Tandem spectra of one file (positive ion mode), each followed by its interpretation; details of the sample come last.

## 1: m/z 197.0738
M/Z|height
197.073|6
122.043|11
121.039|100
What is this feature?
Candidate ion formulas, none certain: C9H13N2OS+ 0.13. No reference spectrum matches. RT = 0.6 min

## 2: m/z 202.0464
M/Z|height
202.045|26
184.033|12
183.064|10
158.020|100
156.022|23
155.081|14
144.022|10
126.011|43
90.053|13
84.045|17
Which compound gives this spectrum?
By mass alone: 84.045 C4H6NO+. No confident formula. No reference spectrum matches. RT = 0.7 min

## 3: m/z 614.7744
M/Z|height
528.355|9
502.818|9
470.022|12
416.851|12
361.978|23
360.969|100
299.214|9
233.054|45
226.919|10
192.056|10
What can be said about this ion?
Likely inorganic or metal-containing ion. RT = 1.2 min

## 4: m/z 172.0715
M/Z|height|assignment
172.071|100|C6H10N3O3+ precursor
128.045|67|C4H6N3O2+ loss of C2H4O
125.985|4|
84.958|10|
82.052|4|
Best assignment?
Metronidazole, Cc1ncc([N+](=O)[O-])n1CCO; C6H9N3O3, [M+H]+. No standard was run. Class: Azoles. A better scan would help confirm this. RT = 1.7 min.
Structure candidates for C6H9N3O3 [M+H]+, most likely first: Metronidazole, Cc1ncc([N+](=O)[O-])n1CCO: 91% | something else: 9%

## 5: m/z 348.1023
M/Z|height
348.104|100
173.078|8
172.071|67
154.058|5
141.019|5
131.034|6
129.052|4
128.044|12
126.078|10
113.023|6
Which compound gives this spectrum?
By mass alone: 172.071 C6H10N3O3+, 131.034 C5H7O4+, 113.023 C5H5O3+. No confident formula. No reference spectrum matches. RT = 1.8 min

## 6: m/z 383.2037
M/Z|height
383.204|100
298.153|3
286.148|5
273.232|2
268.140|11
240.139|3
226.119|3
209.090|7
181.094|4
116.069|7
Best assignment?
No confident formula. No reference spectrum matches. RT = 2.2 min

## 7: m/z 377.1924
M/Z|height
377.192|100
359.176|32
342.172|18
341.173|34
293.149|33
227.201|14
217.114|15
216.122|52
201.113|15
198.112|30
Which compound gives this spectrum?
Ion formula C16H29N2O8+; adduct and structure open. A better scan would help confirm this. RT = 2.2 min

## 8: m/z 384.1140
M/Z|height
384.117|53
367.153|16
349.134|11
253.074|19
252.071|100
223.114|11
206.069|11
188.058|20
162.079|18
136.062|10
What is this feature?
Neutral losses: C5H8O4 to 252.071. By mass alone: 136.062 C5H6N5+. Candidate ion formulas, none certain: C16H23N3O4PS+ 0.11. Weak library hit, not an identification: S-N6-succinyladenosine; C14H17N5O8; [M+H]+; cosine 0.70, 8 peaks. RT = 2.2 min

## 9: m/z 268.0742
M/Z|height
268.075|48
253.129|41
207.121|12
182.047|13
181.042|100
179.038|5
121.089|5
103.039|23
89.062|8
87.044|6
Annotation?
By mass alone: 103.039 C4H7O3+, 87.044 C4H7O2+. No confident formula. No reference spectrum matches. RT = 2.3 min

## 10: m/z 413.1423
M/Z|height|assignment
294.086|10|
282.095|11|C11H14N4O5+•
281.099|100|C10H13N6O4+ loss of C5H8O4
162.038|35|C5H8NO5+
140.083|9|
136.061|88|
121.044|9|
120.064|15|
108.041|9|
107.090|9|
What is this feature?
[M+H]+ of C15H20N6O8; best candidate, uncertain: N6-Threonylcarbamoyladenosine, CC(O)C(NC(=O)Nc1ncnc2c1ncn2C1OC(CO)C(O)C1O)C(=O)O. Class: Purine nucleosides. RT = 2.5 min.
Structure candidates for C15H20N6O8 [M+H]+, most likely first: N6-Threonylcarbamoyladenosine, CC(O)C(NC(=O)Nc1ncnc2c1ncn2C1OC(CO)C(O)C1O)C(=O)O: 60% | CC(O)C(NC(=O)Nc1ncnc2c1ncn2C1(CO)OCC(O)C1O)C(=O)O: 4% | CC(O)C(NC(=O)Nc1ncnc2c1ncn2C1(O)COC(CO)C1O)C(=O)O: 3% | something else: 33%

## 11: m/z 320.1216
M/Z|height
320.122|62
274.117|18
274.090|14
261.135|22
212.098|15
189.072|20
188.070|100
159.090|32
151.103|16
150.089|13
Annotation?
No confident formula. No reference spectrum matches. RT = 2.6 min

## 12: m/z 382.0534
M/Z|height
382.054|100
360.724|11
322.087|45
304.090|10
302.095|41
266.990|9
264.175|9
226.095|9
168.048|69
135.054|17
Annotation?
Tentative composition C15H16N3O5S2+. A better scan would help confirm this. RT = 2.6 min

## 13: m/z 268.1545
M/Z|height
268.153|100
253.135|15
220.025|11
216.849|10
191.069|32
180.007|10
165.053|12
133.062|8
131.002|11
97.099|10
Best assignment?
Tentative composition C14H22NO4+. RT = 2.6 min

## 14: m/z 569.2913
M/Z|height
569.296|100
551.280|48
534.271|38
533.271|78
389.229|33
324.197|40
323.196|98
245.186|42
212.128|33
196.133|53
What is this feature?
Neutral losses: H2O to 551.280, C12H20O10 to 245.186. No confident formula. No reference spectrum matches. RT = 2.6 min

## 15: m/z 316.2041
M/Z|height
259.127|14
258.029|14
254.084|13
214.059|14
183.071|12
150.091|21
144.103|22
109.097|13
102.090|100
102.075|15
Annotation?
No confident formula. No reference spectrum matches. RT = 2.7 min

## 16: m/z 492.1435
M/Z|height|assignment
492.143|100|C22H26N3O8S+ precursor
317.114|9|
316.111|33|C16H18N3O2S+ loss of C6H8O6
283.131|4|
183.068|3|
182.064|31|
151.098|4|C9H13NO+•
150.090|8|C9H12NO+
135.055|6|C7H7N2O+
120.080|4|C8H10N+
Identity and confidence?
Tentative composition C22H26N3O8S+. RT = 2.7 min.
Structure candidates for C22H25N3O8S [M+H]+, most likely first: COc1c(C)cnc(CSc2nc3ccc(OC4OC(C(=O)O)C(O)C(O)C4O)cc3[nH]2)c1C (in silico): 17% | something else: 83%

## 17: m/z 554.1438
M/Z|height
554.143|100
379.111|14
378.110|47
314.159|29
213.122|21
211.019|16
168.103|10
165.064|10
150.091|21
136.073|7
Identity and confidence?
Neutral losses: C6H8O6 to 378.110. By mass alone: 150.091 C9H12NO+. No confident formula. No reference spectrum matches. RT = 2.7 min

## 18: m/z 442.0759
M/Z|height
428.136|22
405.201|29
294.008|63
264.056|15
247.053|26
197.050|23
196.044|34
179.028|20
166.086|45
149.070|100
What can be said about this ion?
No confident formula. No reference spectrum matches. RT = 3.0 min

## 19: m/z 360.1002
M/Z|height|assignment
360.101|100|C17H18N3O4S+ precursor
327.125|16|
260.067|5|C12H10N3O4+ loss of C5H8S
227.054|5|
212.039|35|C12H8N2S+•
180.057|7|
180.035|8|C8H8N2OS+•
150.054|12|C8H8NO2+
149.070|48|C8H9N2O+
122.059|9|C7H8NO+
What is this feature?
[M+H]+ of C17H17N3O4S; probably Omeprazole sulfide 5-carboxylic acid, COc1ccc2nc(SCc3ncc(C(=O)O)c(OC)c3C)[nH]c2c1 or a near isomer. Class: Benzimidazoles. A better scan would help confirm this. RT = 3.1 min.
Structure candidates for C17H17N3O4S [M+H]+, most likely first: Omeprazole sulfide 5-carboxylic acid, COc1ccc2nc(SCc3ncc(C(=O)O)c(OC)c3C)[nH]c2c1: 47% | COC(=O)c1c[nH]c(CSc2nc3ccc(OC)cc3[nH]2)c(C)c1=O (in silico): 8% | something else: 45%

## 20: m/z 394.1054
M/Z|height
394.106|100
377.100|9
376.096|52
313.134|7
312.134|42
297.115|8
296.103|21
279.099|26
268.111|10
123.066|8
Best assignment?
By mass alone: 123.066 C5H7N4+. No confident formula. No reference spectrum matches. RT = 3.1 min

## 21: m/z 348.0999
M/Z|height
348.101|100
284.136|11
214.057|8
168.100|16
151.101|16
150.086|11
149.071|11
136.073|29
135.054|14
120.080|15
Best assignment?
By mass alone: 120.080 C8H10N+. No confident formula. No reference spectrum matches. RT = 3.1 min

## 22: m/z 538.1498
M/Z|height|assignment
538.151|19|C23H28N3O10S+ precursor
363.118|9|C17H19N2O7+ loss of C6H9NO3S
362.118|100|C13H20N3O9+ loss of C10H8OS
298.154|15|C17H20N3O2+
195.022|13|
168.100|14|
166.084|13|
151.097|8|
150.094|10|C6H16NOS+
149.069|16|
Best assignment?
[M+H]+ of C23H27N3O10S; a weak lead is COc1ccc2nc(S(=O)Cc3ncc(COC4OC(C(=O)O)C(O)C(O)C4O)c(OC)c3C)[nH]c2c1 or something close to it. A better scan would help confirm this. RT = 3.2 min.
Structure candidates for C23H27N3O10S [M+H]+, most likely first: COc1ccc2nc(S(=O)Cc3ncc(COC4OC(C(=O)O)C(O)C(O)C4O)c(OC)c3C)[nH]c2c1: 41% | something else: 59%

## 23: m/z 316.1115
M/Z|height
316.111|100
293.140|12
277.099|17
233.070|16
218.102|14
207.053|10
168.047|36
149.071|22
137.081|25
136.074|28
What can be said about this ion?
Likely formula C16H17N3O2S ([M+H]+, ion C16H18N3O2S+). RT = 3.2 min

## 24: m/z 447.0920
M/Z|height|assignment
447.090|18|C21H19O11+ precursor
445.166|5|
429.142|5|
428.134|15|
272.061|9|
271.060|100|C15H11O5+ loss of C6H8O6
243.069|3|
What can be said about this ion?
Tentative composition C21H19O11+. A better scan would help confirm this. RT = 3.2 min

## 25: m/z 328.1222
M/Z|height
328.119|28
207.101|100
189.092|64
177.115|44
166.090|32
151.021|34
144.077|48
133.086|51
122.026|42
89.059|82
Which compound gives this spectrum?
By mass alone: 133.086 C6H13O3+. No confident formula. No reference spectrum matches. RT = 3.3 min

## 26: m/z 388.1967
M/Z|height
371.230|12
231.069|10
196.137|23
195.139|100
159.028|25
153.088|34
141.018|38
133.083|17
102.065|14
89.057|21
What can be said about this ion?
Tentative composition C18H30NO8+. RT = 3.4 min

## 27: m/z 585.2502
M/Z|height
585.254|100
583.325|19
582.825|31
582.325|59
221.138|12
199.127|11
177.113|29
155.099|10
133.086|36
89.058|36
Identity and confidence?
By mass alone: 133.086 C6H13O3+. No confident formula. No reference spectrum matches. RT = 3.8 min

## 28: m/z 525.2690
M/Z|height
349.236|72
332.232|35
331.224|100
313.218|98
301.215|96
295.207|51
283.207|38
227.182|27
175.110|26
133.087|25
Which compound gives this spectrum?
Tentative composition C27H41O10+. A better scan would help confirm this. RT = 3.8 min

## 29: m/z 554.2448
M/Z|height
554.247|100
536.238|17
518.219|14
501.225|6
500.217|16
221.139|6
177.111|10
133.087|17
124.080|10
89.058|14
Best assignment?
Tentative composition C30H34F2N3O5+. A better scan would help confirm this. RT = 4.1 min

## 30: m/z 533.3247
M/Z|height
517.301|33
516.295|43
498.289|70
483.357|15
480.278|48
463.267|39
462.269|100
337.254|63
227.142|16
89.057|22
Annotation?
Ion formula C26H49N2O7S+; adduct and structure open. RT = 4.1 min

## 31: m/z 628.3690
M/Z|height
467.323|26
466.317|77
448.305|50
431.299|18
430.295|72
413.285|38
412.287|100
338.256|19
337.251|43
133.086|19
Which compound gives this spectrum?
Likely formula C32H53NO11 ([M+H]+, ion C32H54NO11+). RT = 4.1 min

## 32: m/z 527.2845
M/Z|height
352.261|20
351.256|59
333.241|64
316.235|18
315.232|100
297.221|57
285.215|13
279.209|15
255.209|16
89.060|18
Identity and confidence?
Likely formula C27H42O10 ([M+H]+, ion C27H43O10+). RT = 4.2 min

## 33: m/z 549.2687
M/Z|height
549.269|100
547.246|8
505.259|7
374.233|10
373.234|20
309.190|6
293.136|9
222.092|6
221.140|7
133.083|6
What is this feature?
Tentative composition C27H42NaO10+. Another ion of the same compound would help confirm this. RT = 4.2 min

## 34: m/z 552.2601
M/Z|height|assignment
550.289|12|
549.247|12|
455.309|11|
454.290|100|C26H41NNaO4+ loss of H2O4S
454.228|12|
221.133|12|C12H22NaS+
188.101|19|
177.109|19|
133.085|36|C6H13O3+
89.057|23|
Best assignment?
Likely formula C26H43NO8S ([M+Na]+, ion C26H43NNaO8S+). Class: Steroids and steroid derivatives. RT = 4.2 min

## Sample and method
Organism or sample type: Homo sapiens
Instrument: maXis
Study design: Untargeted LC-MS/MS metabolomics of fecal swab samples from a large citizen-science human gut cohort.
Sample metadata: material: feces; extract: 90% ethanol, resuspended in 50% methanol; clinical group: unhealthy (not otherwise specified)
Project: AmericanGut3K dataset
Repository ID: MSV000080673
